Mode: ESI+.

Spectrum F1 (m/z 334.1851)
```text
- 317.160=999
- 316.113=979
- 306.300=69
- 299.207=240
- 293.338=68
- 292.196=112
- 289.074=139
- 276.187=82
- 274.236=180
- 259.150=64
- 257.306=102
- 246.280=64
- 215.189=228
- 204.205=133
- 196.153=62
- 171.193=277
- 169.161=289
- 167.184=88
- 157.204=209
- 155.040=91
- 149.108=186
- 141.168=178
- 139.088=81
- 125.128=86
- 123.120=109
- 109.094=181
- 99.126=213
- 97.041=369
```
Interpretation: Composition C15H28NO7+; not identified further. This scan alone may not settle the call. Eluted at 7.4 min.

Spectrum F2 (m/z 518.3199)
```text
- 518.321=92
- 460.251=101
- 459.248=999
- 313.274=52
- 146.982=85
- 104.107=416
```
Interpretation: Probably LPC 16:0, C24H50NO7P, as [M+Na]+. Confidence 0.72. Eluted at 7.5 min.
Annotated peaks: 518.321 = C24H50NNaO7P+ precursor; 459.248 = C21H41NaO7P+; 313.274 = C19H37O3+; 146.982 = C2H5NaO4P+; 104.107 = C5H14NO+

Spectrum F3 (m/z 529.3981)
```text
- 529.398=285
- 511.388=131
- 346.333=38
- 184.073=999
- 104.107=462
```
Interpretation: Mass differences fit H2O to 511.388. Tentative formulas, best first: C32H53N2O4+, score 0.82; C25H58N2O7P+, score 0.15. Top candidate: [M+H]+ of C32H52N2O4. If C32H53N2O4+: assigned ions: 511.388 C32H51N2O3+, 104.107 C5H14NO+. Eluted at 7.7 min.

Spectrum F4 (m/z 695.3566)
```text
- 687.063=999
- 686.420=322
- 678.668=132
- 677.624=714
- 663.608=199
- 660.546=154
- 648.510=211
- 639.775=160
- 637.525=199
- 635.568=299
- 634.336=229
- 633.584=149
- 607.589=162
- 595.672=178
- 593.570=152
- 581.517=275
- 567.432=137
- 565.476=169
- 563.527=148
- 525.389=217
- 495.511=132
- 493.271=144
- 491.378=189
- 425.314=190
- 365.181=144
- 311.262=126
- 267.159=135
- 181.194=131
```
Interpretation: Best ion formula, uncertain: C35H57N2O8P2+. This ion alone may not settle the call. Eluted at 7.9 min.

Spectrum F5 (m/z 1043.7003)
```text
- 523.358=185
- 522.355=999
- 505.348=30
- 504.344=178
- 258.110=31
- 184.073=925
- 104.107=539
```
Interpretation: Composition C52H105N2O14P2+; not identified further. Confidence 0.99. Eluted at 7.8 min.
Annotated peaks: 184.073 = C5H15NO4P+; 104.107 = C5H14NO+

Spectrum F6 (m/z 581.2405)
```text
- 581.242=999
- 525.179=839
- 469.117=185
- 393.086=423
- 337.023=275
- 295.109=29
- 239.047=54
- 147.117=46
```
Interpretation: Mass differences fit C4H8 to 525.179. By mass alone: 147.117 C11H15+. Tentative formulas, best first: C29H43O8P2+, score 0.20; C23H42NaO15+, score 0.08. Eluted at 8.0 min.

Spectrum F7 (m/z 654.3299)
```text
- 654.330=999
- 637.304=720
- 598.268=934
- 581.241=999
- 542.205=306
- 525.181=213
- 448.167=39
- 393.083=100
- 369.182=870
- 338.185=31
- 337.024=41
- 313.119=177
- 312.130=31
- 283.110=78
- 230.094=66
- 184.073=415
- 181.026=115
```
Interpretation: Best ion formula, uncertain: C33H54NO8P2+. This scan alone may not settle the call. Confidence 0.77. Eluted at 7.9 min.
Annotated peaks: 654.330 = C33H54NO8P2+ precursor; 637.304 = C33H51O8P2+; 598.268 = C29H46NO8P2+; 581.241 = C29H43O8P2+; 542.205 = C25H38NO8P2+; 369.182 = C19H30O5P+; 313.119 = C15H22O5P+; 283.110 = C21H15O+; 230.094 = C10H17NO3P+; 184.073 = C5H15NO4P+; 181.026 = C5H10O5P+

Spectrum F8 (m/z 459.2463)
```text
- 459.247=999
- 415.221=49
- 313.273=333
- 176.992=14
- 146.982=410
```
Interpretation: [M+Na]+ of C21H41O7P; a weak lead is C=COP(=O)(O)OCC(O)COC(=O)CCCCCCCCCCCCCCC or something close to it. Class: Glycerophospholipids. Confidence 0.51. Eluted at 7.6 min.
Annotated peaks: 459.247 = C21H41NaO7P+ precursor; 415.221 = C19H37NaO6P+; 313.273 = C19H37O3+; 146.982 = C2H5NaO4P+
Ranked candidates for C21H41O7P [M+Na]+: C=COP(=O)(O)OCC(O)COC(=O)CCCCCCCCCCCCCCC (25%); CCCCCCCCCCCCCCCC(=O)OCC(O)COP1(=O)OCCO1 (in silico) (10%); not listed (65%)

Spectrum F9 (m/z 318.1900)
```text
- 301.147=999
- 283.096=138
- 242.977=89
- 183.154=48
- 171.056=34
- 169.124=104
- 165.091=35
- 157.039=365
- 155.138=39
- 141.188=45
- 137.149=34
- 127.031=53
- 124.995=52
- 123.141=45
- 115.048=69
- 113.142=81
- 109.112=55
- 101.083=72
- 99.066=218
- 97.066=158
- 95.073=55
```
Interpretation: Composition C15H28NO6+; not identified further. This scan alone may not settle the call. Much of the strong signal is not assigned to this ion. Eluted at 7.5 min.

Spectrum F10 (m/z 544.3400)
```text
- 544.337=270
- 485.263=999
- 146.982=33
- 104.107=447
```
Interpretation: Probably LPC 20:4, C28H50NO7P, as [M+H]+. Confidence 0.87. Eluted at 7.8 min.
Annotated peaks: 544.337 = C28H51NO7P+ precursor; 485.263 = C25H42O7P+; 104.107 = C5H14NO+

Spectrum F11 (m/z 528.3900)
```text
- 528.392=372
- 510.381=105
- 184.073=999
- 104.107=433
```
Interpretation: Mass differences fit H2O to 510.381. By mass alone: 104.107 C5H14NO+. Tentative formulas, best first: C28H55N3O4P+, score 0.11. Eluted at 7.7 min.

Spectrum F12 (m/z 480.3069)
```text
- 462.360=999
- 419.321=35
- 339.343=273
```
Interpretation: Composition C23H47NO7P+; not identified further. This scan alone may not settle the call. Much of the strong signal is not assigned to this ion. Eluted at 8.0 min.

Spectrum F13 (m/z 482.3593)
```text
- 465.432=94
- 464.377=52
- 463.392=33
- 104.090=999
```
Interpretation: Composition C24H53NO6P+; not identified further. This scan alone may not settle the call. Eluted at 8.3 min.

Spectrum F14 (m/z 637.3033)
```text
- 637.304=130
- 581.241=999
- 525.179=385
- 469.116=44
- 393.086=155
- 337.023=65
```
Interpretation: Best ion formula, uncertain: C33H51O8P2+. This ion alone may not settle the call. Confidence 0.72. Eluted at 8.1 min.
Annotated peaks: 637.304 = C33H51O8P2+ precursor; 581.241 = C29H43O8P2+; 525.179 = C25H35O8P2+; 469.116 = C21H27O8P2+; 393.086 = C15H23O8P2+; 337.023 = C11H15O8P2+

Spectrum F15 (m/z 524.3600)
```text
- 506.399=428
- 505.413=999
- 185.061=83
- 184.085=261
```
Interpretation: Best ion formula, uncertain: C26H53NO7P+. The selected precursor is its M+2 isotope peak. Eluted at 7.8 min.

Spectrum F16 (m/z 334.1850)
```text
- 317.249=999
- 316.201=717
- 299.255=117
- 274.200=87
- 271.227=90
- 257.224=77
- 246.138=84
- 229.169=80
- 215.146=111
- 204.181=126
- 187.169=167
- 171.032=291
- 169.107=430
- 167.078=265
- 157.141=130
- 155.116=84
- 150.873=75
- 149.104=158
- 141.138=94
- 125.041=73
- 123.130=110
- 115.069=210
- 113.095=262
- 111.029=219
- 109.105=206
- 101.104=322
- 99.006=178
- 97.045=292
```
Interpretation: By mass alone: 169.107 C7H13N4O+, 141.138 C8H17N2+. Eluted at 8.3 min.

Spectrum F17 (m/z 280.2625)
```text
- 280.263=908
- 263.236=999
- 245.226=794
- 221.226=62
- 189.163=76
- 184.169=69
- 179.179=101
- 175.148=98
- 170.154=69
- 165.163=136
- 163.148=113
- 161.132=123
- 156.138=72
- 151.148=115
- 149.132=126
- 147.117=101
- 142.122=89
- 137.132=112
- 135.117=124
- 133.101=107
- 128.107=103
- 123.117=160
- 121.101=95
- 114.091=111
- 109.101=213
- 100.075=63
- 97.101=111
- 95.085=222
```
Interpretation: Probably FA 18:2 amide, C18H33NO, as [M+H]+. Confidence 0.71. Eluted at 8.4 min.
Annotated peaks: 280.263 = C18H34NO+ precursor; 263.236 = C18H31O+; 245.226 = C18H29+; 221.226 = C16H29+; 184.169 = C11H22NO+; 179.179 = C13H23+; 170.154 = C10H20NO+; 165.163 = C12H21+; 163.148 = C12H19+; 156.138 = C9H18NO+; 151.148 = C11H19+; 149.132 = C11H17+; 147.117 = C11H15+; 142.122 = C8H16NO+; 137.132 = C10H17+; 135.117 = C10H15+; 133.101 = C10H13+; 128.107 = C7H14NO+; 123.117 = C9H15+; 121.101 = C9H13+; 114.091 = C6H12NO+; 109.101 = C8H13+; 100.075 = C5H10NO+; 97.101 = C7H13+; 95.085 = C7H11+

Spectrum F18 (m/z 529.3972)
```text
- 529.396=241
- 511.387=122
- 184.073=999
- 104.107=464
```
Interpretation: Mass differences fit H2O to 511.387. Tentative formulas, best first: C32H53N2O4+, score 0.65; C25H58N2O7P+, score 0.31. Top candidate: [M+H]+ of C32H52N2O4. If C32H53N2O4+: fragment formulas: 511.387 C32H51N2O3+, 104.107 C5H14NO+. Eluted at 8.1 min.

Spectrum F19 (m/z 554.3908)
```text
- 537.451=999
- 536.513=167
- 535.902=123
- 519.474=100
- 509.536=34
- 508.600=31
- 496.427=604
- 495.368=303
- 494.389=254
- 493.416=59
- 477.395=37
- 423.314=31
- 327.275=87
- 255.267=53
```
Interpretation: Best ion formula, uncertain: C26H57N3O7P+. This scan alone may not settle the call. Eluted at 7.7 min.

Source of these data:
Instrument: LTQ Velos ETD
Study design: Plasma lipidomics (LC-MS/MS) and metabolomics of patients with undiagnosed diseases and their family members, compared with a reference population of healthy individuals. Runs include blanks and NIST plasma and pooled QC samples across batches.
Run type: pooled QC
Method: LC-MS/MS lipidomics, positive mode
Project: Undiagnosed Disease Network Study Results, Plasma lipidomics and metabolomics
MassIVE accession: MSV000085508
